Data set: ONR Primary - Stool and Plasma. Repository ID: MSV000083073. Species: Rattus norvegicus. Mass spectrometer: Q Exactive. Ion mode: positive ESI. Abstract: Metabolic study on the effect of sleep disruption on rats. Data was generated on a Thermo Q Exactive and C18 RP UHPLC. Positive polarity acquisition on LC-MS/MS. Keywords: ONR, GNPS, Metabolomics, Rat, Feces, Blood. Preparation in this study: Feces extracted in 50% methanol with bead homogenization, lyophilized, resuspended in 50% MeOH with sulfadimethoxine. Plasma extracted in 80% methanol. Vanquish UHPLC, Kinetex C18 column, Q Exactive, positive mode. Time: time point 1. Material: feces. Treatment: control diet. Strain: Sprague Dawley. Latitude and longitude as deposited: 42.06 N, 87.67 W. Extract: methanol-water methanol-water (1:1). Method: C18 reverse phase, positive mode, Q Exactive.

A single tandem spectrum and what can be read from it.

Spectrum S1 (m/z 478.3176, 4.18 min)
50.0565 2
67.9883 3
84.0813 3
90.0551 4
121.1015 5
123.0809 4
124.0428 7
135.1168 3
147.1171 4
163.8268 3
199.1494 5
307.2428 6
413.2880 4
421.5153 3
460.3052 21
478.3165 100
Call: Small ions: 147.1171 C11H15+, 135.1168 C10H15+, 123.0809 C8H11O+, 121.1015 C9H13+, 90.0551 C3H8NO2+, 84.0813 C5H10N+. No formula scored well. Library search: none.
